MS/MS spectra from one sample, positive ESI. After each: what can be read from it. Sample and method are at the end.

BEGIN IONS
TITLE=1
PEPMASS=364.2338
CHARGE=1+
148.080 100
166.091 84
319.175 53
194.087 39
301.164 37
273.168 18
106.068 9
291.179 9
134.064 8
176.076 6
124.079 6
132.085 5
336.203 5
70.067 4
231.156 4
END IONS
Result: Tentative formulas, best first: C18H38NO2S2+, score 0.16. Neutral losses: C2H7N to 319.175. RT = 4.8 min

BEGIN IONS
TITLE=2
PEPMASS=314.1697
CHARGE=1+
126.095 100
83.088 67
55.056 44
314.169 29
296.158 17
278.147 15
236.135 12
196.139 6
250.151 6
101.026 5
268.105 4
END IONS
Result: Neutral losses: H2O to 296.158, 2 H2O to 278.147. RT = 4.7 min

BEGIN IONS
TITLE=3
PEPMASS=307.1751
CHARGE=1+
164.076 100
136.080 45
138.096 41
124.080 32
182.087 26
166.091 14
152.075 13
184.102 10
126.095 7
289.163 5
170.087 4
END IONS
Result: Best ion formula, uncertain: C14H27O7+. Another ion of the same compound would help confirm this. Some main peaks are unassigned, so the spectrum may be mixed. RT = 4.5 min

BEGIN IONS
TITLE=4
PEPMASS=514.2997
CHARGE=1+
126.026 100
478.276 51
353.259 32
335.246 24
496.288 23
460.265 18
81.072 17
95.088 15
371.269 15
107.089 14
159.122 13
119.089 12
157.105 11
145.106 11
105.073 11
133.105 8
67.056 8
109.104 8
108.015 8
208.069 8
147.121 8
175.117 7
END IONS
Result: Neutral losses: H2O to 496.288, 2 H2O to 478.276, 3 H2O to 460.265. RT = 4.8 min

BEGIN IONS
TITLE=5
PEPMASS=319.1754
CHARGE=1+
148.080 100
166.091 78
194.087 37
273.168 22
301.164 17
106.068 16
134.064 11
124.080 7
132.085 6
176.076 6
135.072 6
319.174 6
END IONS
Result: Neutral losses: H2O to 301.164, CH2O2 to 273.168. RT = 4.8 min

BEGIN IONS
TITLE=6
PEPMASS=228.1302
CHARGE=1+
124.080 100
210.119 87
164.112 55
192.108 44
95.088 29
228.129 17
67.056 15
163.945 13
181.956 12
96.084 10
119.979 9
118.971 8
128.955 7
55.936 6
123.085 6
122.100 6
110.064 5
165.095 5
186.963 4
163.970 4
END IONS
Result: Neutral losses: H2O to 210.119, 2 H2O to 192.108. RT = 4.5 min

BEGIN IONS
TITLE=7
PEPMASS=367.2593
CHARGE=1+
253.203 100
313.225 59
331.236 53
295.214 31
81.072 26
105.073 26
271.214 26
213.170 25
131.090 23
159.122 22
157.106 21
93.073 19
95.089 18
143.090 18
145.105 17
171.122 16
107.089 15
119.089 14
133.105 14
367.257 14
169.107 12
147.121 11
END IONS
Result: Neutral losses: 2 H2O to 331.236, 3 H2O to 313.225. RT = 4.6 min

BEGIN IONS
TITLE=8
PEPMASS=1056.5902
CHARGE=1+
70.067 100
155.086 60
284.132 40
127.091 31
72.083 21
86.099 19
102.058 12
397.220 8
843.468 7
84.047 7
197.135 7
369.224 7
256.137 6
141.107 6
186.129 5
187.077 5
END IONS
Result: Best ion formula, uncertain: C44H86N11O14S2+. Another ion of the same compound would help confirm this. Some main peaks are unassigned, so the spectrum may be mixed. RT = 4.5 min

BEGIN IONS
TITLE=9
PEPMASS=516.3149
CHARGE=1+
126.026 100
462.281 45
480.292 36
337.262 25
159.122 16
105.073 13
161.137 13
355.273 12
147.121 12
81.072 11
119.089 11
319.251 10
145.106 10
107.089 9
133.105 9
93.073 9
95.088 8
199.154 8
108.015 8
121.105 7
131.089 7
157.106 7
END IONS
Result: Neutral losses: 2 H2O to 480.292, 3 H2O to 462.281. RT = 4.9 min

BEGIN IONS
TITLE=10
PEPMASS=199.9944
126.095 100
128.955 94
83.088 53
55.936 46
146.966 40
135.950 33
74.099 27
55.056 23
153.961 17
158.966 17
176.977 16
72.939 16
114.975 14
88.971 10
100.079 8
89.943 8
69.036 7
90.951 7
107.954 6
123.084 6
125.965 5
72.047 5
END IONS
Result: Reads as inorganic or metal-containing ion. Estimated probability 0.80. RT = 4.9 min

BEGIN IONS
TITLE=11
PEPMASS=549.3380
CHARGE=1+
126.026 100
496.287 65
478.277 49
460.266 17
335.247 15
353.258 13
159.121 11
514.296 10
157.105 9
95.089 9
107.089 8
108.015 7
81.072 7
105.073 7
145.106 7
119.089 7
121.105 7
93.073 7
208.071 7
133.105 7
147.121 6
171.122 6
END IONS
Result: Tentative formulas, best first: C30H49N2O5S+, score 0.12. RT = 4.8 min

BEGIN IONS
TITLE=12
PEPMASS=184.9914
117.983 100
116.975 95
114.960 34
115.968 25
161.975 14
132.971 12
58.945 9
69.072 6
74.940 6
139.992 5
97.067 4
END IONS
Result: Reads as inorganic or metal-containing ion. Estimated probability 0.80. RT = 4.9 min

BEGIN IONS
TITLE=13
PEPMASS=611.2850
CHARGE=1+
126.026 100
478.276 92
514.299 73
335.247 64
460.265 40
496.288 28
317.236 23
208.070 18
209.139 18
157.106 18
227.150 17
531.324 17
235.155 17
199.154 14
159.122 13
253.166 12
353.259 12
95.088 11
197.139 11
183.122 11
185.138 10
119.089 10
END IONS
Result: Likely formula C33H40N4O6 ([M+Na]+, ion C33H40N4NaO6+). Another ion of the same compound would help confirm this. Estimated probability 0.71. RT = 4.9 min.
Assigned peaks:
- m/z 496.288 C31H39NNaO3+
- m/z 208.070 C7H11N3NaO3+
- m/z 185.138 C6H18N4NaO+
- m/z 183.122 C6H16N4NaO+
- m/z 157.106 C4H14N4NaO+

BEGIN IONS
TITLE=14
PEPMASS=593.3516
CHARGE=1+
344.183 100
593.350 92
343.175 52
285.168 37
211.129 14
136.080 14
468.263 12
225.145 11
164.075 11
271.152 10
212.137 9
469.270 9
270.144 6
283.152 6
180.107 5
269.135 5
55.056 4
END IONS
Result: Best ion formula, uncertain: C28H53N2O9S+. Another ion of the same compound would help confirm this. Estimated probability 0.71. RT = 4.9 min.
Assigned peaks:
- m/z 593.350 C28H53N2O9S+ (precursor)
- m/z 468.263 C21H42NO8S+
- m/z 225.145 C8H21N2O5+
- m/z 211.129 C7H19N2O5+
- m/z 180.107 C7H18NO2S+
- m/z 164.075 C6H14NO2S+
- m/z 136.080 C5H14NOS+

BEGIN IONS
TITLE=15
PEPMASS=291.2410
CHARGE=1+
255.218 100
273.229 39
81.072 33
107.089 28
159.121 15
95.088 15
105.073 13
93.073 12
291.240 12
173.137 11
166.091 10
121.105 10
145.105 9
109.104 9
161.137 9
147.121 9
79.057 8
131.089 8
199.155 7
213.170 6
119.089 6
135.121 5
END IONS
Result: Neutral losses: H2O to 273.229, 2 H2O to 255.218. RT = 4.7 min

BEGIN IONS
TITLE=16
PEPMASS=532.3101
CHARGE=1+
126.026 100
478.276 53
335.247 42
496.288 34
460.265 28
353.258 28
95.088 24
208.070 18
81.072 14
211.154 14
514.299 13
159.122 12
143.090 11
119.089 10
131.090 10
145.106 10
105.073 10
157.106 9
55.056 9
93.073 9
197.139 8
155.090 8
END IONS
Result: Neutral losses: H2O to 514.299, 2 H2O to 496.288, 3 H2O to 478.276. RT = 4.7 min

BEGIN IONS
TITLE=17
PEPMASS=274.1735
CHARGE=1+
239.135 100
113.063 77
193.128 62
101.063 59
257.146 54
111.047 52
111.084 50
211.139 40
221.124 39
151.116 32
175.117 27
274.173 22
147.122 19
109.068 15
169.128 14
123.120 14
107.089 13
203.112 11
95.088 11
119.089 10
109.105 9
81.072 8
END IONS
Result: Neutral losses: NH3 to 257.146, H2O + NH3 to 239.135. RT = 4.6 min

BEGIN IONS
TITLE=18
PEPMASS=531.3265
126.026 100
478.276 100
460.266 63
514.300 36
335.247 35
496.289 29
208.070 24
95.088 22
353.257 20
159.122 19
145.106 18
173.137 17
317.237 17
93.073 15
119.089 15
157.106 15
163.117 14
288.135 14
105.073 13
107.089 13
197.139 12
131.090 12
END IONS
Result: Tentative formulas, best first: C30H47N2O4S+, score 0.41. Neutral losses: NH3 to 514.300, H2O + NH3 to 496.289. RT = 5.0 min

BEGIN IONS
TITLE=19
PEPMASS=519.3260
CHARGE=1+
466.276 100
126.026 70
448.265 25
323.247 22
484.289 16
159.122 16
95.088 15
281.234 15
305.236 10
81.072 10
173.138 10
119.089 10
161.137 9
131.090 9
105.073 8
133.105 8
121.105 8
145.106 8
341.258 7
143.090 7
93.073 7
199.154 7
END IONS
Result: Tentative formulas, best first: C29H47N2O4S+, score 0.08. Neutral losses: H2O + NH3 to 484.289. RT = 4.6 min

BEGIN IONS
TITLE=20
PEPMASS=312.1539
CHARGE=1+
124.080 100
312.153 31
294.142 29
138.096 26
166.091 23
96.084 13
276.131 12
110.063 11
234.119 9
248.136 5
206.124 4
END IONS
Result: Neutral losses: H2O to 294.142, 2 H2O to 276.131. RT = 4.6 min

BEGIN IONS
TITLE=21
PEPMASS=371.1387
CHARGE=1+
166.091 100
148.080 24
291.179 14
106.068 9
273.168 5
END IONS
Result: Best ion formula, uncertain: C18H24KN2O4+. Another ion of the same compound would help confirm this. Some main peaks are unassigned, so the spectrum may be mixed. RT = 4.4 min

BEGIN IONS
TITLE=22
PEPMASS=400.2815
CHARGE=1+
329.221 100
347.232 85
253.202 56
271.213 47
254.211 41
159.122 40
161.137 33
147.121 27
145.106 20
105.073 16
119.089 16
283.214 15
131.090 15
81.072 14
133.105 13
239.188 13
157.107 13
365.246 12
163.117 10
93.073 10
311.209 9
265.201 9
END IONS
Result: Neutral losses: H2O + NH3 to 365.246. RT = 4.9 min

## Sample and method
Source: Mus musculus
Acquired on: Q Exactive
Dataset: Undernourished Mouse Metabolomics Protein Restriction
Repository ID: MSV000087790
